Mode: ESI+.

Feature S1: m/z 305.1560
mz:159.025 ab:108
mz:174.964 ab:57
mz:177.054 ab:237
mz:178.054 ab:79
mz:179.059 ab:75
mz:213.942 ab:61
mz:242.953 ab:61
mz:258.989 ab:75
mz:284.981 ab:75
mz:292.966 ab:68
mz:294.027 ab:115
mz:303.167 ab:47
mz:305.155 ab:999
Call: Ion formula probably C12H26NaO7+. Another ion of the same compound would help confirm this. It comes off at 92 s.

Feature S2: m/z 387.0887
mz:77.998 ab:41
mz:145.028 ab:275 C9H5O2+
mz:146.027 ab:38
mz:147.042 ab:62 C9H7O2+
mz:149.049 ab:33
mz:151.042 ab:41
mz:171.048 ab:30
mz:177.021 ab:53
mz:177.053 ab:999 C10H9O3+
mz:178.053 ab:105
mz:201.120 ab:43
mz:264.999 ab:32
mz:343.131 ab:50
mz:371.138 ab:43
Call: Likely formula C16H18O11 ([M+H]+, ion C16H19O11+). A better scan would help confirm this. It comes off at 93 s.
Ranked candidates for C16H18O11 [M+H]+: 0.23 O-Feruloylgalactaric acid, COc1cc(C=CC(=O)OC(C(=O)O)C(O)C(O)C(O)C(=O)O)ccc1O | 0.77 something else

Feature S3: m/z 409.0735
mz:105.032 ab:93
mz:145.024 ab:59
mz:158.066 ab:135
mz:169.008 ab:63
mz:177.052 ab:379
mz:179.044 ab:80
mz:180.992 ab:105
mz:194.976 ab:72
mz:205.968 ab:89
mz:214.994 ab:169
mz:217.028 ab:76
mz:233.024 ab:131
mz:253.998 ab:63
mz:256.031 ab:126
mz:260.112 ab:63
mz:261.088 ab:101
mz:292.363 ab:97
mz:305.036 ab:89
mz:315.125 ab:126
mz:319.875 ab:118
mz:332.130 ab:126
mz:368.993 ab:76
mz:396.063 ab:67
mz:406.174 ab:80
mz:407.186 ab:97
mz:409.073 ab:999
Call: Ion formula probably C16H18NaO11+. A better scan would help confirm this. It comes off at 101 s.

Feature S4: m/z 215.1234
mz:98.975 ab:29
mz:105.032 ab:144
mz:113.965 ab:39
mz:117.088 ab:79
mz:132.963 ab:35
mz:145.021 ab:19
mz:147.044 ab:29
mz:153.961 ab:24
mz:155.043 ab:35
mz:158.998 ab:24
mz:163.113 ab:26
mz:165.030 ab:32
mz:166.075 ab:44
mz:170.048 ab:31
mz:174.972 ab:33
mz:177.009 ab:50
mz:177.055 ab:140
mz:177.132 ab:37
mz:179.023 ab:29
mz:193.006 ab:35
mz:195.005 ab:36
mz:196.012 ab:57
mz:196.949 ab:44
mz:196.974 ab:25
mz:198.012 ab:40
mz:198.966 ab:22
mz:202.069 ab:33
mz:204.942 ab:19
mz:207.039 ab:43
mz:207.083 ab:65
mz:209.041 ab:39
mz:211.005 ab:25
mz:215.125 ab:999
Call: Ion formula probably C9H20NaO4+. Another ion of the same compound would help confirm this. It comes off at 102 s.

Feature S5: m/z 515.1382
mz:105.030 ab:124
mz:177.052 ab:446
mz:178.057 ab:165
mz:189.057 ab:74
mz:191.031 ab:268
mz:204.882 ab:83
mz:217.047 ab:999 C12H9O4+
mz:219.062 ab:202 C12H11O4+
mz:229.054 ab:95 C6H13O9+
mz:245.079 ab:140 C14H13O4+
mz:246.042 ab:66
mz:247.058 ab:111 C13H11O5+
mz:248.064 ab:136
mz:257.028 ab:116 C10H9O8+
mz:272.144 ab:87
mz:275.043 ab:153
mz:292.097 ab:83
mz:293.054 ab:157
mz:295.704 ab:83
mz:305.058 ab:58
mz:309.093 ab:70 C15H17O7+
mz:311.016 ab:95
mz:335.063 ab:149
mz:335.102 ab:70
mz:350.936 ab:95
mz:353.086 ab:322 C16H17O9+
mz:354.081 ab:78
mz:355.945 ab:58
mz:376.977 ab:103
mz:380.109 ab:74
mz:385.974 ab:83
mz:386.945 ab:83
mz:431.005 ab:45
Call: The ion is C22H27O14+. A better scan would help confirm this. It comes off at 112 s.

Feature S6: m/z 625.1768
mz:245.075 ab:107
mz:288.101 ab:92
mz:298.081 ab:95
mz:319.081 ab:538 C16H15O7+
mz:327.081 ab:125
mz:343.116 ab:95 C19H19O6+
mz:345.052 ab:110
mz:351.089 ab:241 C13H19O11+
mz:352.070 ab:107
mz:355.082 ab:431
mz:356.082 ab:137
mz:367.079 ab:211 C20H15O7+
mz:379.085 ab:122 C14H19O12+
mz:385.079 ab:101 C9H21O16+
mz:385.135 ab:101 C14H25O12+
mz:386.102 ab:98
mz:410.108 ab:113
mz:421.090 ab:140
mz:433.087 ab:168
mz:439.118 ab:125 C20H23O11+
mz:463.119 ab:174 C22H23O11+
mz:465.150 ab:92 C26H25O8+
mz:481.136 ab:125 C22H25O12+
mz:487.125 ab:348
mz:505.126 ab:321
mz:529.142 ab:153
mz:535.149 ab:89
mz:558.043 ab:107
mz:559.158 ab:147
mz:589.149 ab:312 C28H29O14+ (loss of 2 H2O)
mz:590.211 ab:113
mz:607.169 ab:956 C28H31O15+ (loss of H2O)
mz:608.179 ab:250
mz:609.189 ab:89
mz:622.041 ab:266
mz:625.180 ab:999 C28H33O16+ precursor
Call: Ion formula probably C28H33O16+. It comes off at 115 s.

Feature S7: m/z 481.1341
mz:109.097 ab:93
mz:126.026 ab:118
mz:149.055 ab:191
mz:151.035 ab:690
mz:153.014 ab:187
mz:156.994 ab:89
mz:163.043 ab:106
mz:164.035 ab:106
mz:175.037 ab:97 C10H7O3+
mz:177.019 ab:288 C9H5O4+
mz:193.049 ab:248 C10H9O4+
mz:194.054 ab:134
mz:195.027 ab:272 C9H7O5+
mz:195.136 ab:106 C12H19O2+
mz:213.063 ab:118
mz:235.052 ab:114
mz:249.039 ab:175 C12H9O6+
mz:279.054 ab:134 C6H15O12+
mz:297.056 ab:199
mz:313.065 ab:175
mz:343.082 ab:430 C18H15O7+
mz:358.984 ab:102
mz:361.084 ab:455
mz:383.964 ab:93
mz:385.096 ab:166
mz:397.059 ab:93
mz:397.100 ab:211
mz:409.087 ab:146 C22H17O8+ (loss of H8O4)
mz:432.436 ab:126
mz:433.116 ab:93
mz:443.913 ab:93
mz:445.113 ab:162 C22H21O10+ (loss of 2 H2O)
mz:447.123 ab:179
mz:463.122 ab:999 C22H23O11+ (loss of H2O)
mz:464.132 ab:264
mz:478.930 ab:97
Call: Ion formula probably C22H25O12+. Another ion of the same compound would help confirm this. It comes off at 125 s.

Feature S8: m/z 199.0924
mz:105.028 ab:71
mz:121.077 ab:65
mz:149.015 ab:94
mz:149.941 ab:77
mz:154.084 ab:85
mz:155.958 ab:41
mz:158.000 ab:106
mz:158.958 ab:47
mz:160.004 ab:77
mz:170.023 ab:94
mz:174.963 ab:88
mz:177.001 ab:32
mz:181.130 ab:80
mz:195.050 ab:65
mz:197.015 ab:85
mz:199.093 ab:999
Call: Ion formula probably C8H16NaO4+. Another ion of the same compound would help confirm this. It comes off at 128 s.

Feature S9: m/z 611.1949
mz:86.027 ab:32
mz:129.056 ab:50 C6H9O3+
mz:137.058 ab:38
mz:147.063 ab:121 C6H11O4+
mz:151.036 ab:54
mz:153.008 ab:52
mz:162.037 ab:42
mz:167.069 ab:60 C9H11O3+
mz:177.050 ab:236
mz:195.026 ab:54
mz:207.073 ab:42
mz:219.029 ab:36
mz:243.065 ab:50 C14H11O4+
mz:285.068 ab:42
mz:303.085 ab:999 C16H15O6+
mz:304.093 ab:135
mz:321.116 ab:34
mz:340.012 ab:42
mz:345.100 ab:38
mz:365.049 ab:42 C16H13O10+
mz:367.079 ab:52
mz:369.077 ab:46 C16H17O10+
mz:375.091 ab:34
mz:377.053 ab:40 C10H17O15+
mz:413.126 ab:34
mz:428.904 ab:52
mz:432.145 ab:50
mz:449.043 ab:44
mz:449.136 ab:127
mz:465.141 ab:228 C22H25O11+
mz:486.085 ab:50
mz:491.160 ab:64
mz:512.541 ab:60
mz:531.149 ab:46 C26H27O12+ (loss of C2H8O3)
mz:543.084 ab:93
mz:588.820 ab:54
Call: Likely formula C28H34O15 ([M+H]+, ion C28H35O15+). It comes off at 131 s.
Ranked candidates for C28H34O15 [M+H]+: 0.26 Hesperidin, COc1ccc(C2CC(=O)c3c(O)cc(OC4OC(COC5OC(C)C(O)C(O)C5O)C(O)C(O)C4O)cc3O2)cc1O | 0.04 COc1ccc(C=CC(=O)c2c(O)cc(OC3OC(CO)C(O)C(O)C3OC3OC(C)C(O)C(O)C3O)cc2O)cc1O | 0.03 COc1cc(O)cc(C2CC(=O)c3c(O)cc(OC4OC(CO)C(O)C(O)C4OC4OC(C)C(O)C(O)C4O)cc3O2)c1 | 0.03 Clematin, COc1cc(C2CC(=O)c3c(O)cc(OC4OC(COC5OC(C)C(O)C(O)C5O)C(O)C(O)C4O)cc3O2)ccc1O | 0.03 Neohesperidin, COc1ccc(C2CC(=O)c3c(O)cc(OC4OC(CO)C(O)C(O)C4OC4OC(C)C(O)C(O)C4O)cc3O2)cc1O | 0.61 something else

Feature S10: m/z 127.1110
mz:81.070 ab:102 C6H9+ (loss of C2H6O)
mz:109.101 ab:999 C8H13+ (loss of H2O)
mz:127.110 ab:375 C8H15O+ precursor
Call: The ion is C8H15O+. A better scan would help confirm this. It comes off at 134 s.

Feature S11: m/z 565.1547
mz:163.037 ab:63 C9H7O3+
mz:192.054 ab:46
mz:256.073 ab:45
mz:267.060 ab:47
mz:271.057 ab:130 C15H11O5+
mz:283.060 ab:810 C16H11O5+
mz:283.885 ab:50
mz:284.068 ab:245
mz:285.074 ab:78
mz:286.085 ab:53
mz:293.077 ab:47 C18H13O4+
mz:295.057 ab:130 C17H11O5+
mz:297.073 ab:103 C17H13O5+
mz:307.066 ab:50 C11H15O10+
mz:309.070 ab:145
mz:310.077 ab:50
mz:313.068 ab:999 C17H13O6+
mz:314.072 ab:333
mz:315.091 ab:60 C10H19O11+
mz:323.087 ab:152 C19H15O5+
mz:337.072 ab:325 C19H13O6+
mz:338.074 ab:62
mz:343.082 ab:85 C18H15O7+
mz:349.064 ab:53
mz:361.072 ab:53 C14H17O11+
mz:367.079 ab:149 C20H15O7+
mz:379.081 ab:212
mz:380.068 ab:47
mz:397.087 ab:439 C21H17O8+
mz:398.105 ab:59
mz:415.099 ab:199 C21H19O9+
mz:416.110 ab:100
mz:433.111 ab:997 C21H21O10+
mz:434.121 ab:180
mz:445.112 ab:49 C22H21O10+
mz:565.157 ab:991 C26H29O14+ precursor
Call: Tentatively O=c1cc(-c2ccc(O)cc2)oc2c(C3OC(CO)C(O)C(O)C3OC3OC(CO)C(O)C3O)c(O)cc(O)c12 or a related isomer (C26H28O14, [M+H]+). Likely class: Flavonoids. It comes off at 136 s.
Ranked candidates for C26H28O14 [M+H]+: 0.10 Isovitexin 2''-O-arabinoside, O=c1cc(-c2ccc(O)cc2)oc2cc(O)c(C3OC(CO)C(O)C(O)C3OC3OCC(O)C(O)C3O)c(O)c12 | 0.06 O=c1cc(-c2ccc(O)cc2)oc2c(C3OC(CO)C(O)C(O)C3OC3OCC(O)C(O)C3O)c(O)cc(O)c12 | 0.04 O=c1cc(-c2ccc(O)cc2)oc2c(C3OC(CO)C(O)C(O)C3OC3OC(CO)C(O)C3O)c(O)cc(O)c12 | 0.80 something else

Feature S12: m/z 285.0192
mz:79.022 ab:22
mz:92.056 ab:27
mz:108.042 ab:110
mz:110.053 ab:25
mz:130.015 ab:52 C4H5ClN3+
mz:156.009 ab:670
mz:157.011 ab:83
mz:157.106 ab:24
mz:158.002 ab:33 C4H4N3O2S+
mz:195.017 ab:26
mz:221.037 ab:44 C10H9N2O2S+ (loss of HClN2)
mz:245.045 ab:46
mz:256.068 ab:22
mz:285.019 ab:999 C10H10ClN4O2S+ precursor
Call: Tentatively Sulfachloropyridazine, Nc1ccc(S(=O)(=O)Nc2ccc(Cl)nn2)cc1 (C10H9ClN4O2S, [M+H]+). It comes off at 137 s.
Ranked candidates for C10H9ClN4O2S [M+H]+: 0.63 Sulfachloropyridazine, Nc1ccc(S(=O)(=O)Nc2ccc(Cl)nn2)cc1 | 0.37 something else

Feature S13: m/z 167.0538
mz:84.959 ab:41
mz:93.067 ab:63
mz:109.067 ab:41
mz:125.075 ab:36
mz:133.012 ab:97 C4H5O5+ (loss of CH6O)
mz:134.005 ab:74
mz:149.044 ab:238 C5H9O5+ (loss of H2O)
mz:150.052 ab:112
mz:151.023 ab:196 C4H7O6+ (loss of CH4)
mz:155.042 ab:41
mz:161.825 ab:52
mz:167.054 ab:999 C5H11O6+ precursor
Call: Ion formula probably C5H11O6+. A better scan would help confirm this. It comes off at 145 s.

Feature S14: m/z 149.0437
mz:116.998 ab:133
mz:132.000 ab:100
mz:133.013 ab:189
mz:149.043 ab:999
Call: Ion formula probably C5H9O5+. A better scan would help confirm this. It comes off at 145 s.

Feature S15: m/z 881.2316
mz:177.043 ab:78
mz:250.070 ab:78
mz:255.015 ab:94
mz:263.062 ab:78 C6H15O11+
mz:303.084 ab:403
mz:305.092 ab:101 C21H14NaO+
mz:331.108 ab:104
mz:345.094 ab:114
mz:360.095 ab:81
mz:377.046 ab:101
mz:377.110 ab:241 C24H18NaO3+
mz:388.063 ab:91
mz:395.072 ab:111
mz:426.068 ab:72
mz:483.069 ab:120
mz:487.138 ab:107
mz:495.079 ab:130
mz:512.178 ab:101
mz:529.129 ab:361
mz:530.137 ab:199
mz:551.146 ab:111
mz:558.129 ab:101
mz:568.080 ab:114
mz:573.119 ab:205
mz:574.124 ab:228
mz:617.143 ab:85
mz:633.176 ab:202
mz:634.163 ab:124
mz:700.191 ab:98
mz:750.574 ab:85
mz:837.242 ab:231 C36H46NaO21+ (loss of CO2)
mz:838.238 ab:124
mz:839.247 ab:85
mz:853.202 ab:283 C35H42NaO23+ (loss of C2H4)
mz:857.495 ab:78
mz:881.230 ab:999 C37H46NaO23+ precursor
Call: Ion formula probably C37H46NaO23+. Another ion of the same compound would help confirm this. It comes off at 147 s.

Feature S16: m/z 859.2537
mz:81.037 ab:66
mz:85.029 ab:152 C4H5O2+
mz:105.021 ab:160
mz:127.038 ab:112 C6H7O3+
mz:145.026 ab:87
mz:145.053 ab:71
mz:153.018 ab:139 C7H5O4+
mz:177.053 ab:183 C10H9O3+
mz:195.028 ab:73 C9H7O5+
mz:203.036 ab:66
mz:219.024 ab:95
mz:231.050 ab:98 C9H11O7+
mz:263.063 ab:75
mz:303.053 ab:67 C8H15O12+
mz:303.084 ab:999 C16H15O6+
mz:304.089 ab:133
mz:327.086 ab:100 C18H15O6+
mz:345.050 ab:67
mz:345.098 ab:264 C18H17O7+
mz:369.089 ab:96
mz:387.107 ab:102 C20H19O8+
mz:425.109 ab:69
mz:429.118 ab:67 C22H21O9+
mz:431.137 ab:104
mz:449.129 ab:100
mz:450.153 ab:83
mz:465.139 ab:98
mz:468.344 ab:75
mz:533.134 ab:162 C18H29O18+
mz:551.151 ab:266
mz:552.141 ab:131
mz:558.165 ab:85
mz:576.159 ab:67
mz:643.170 ab:93 C24H35O20+
mz:661.172 ab:193 C31H33O16+
mz:697.205 ab:125
Call: Ion formula probably C37H47O23+. A better scan would help confirm this. It comes off at 148 s.

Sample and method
Organism or sample type: Citrus sinensis
Mass spectrometer: maXis 4G
Sample metadata: material: leaf; extract: ethanol (100%)
Data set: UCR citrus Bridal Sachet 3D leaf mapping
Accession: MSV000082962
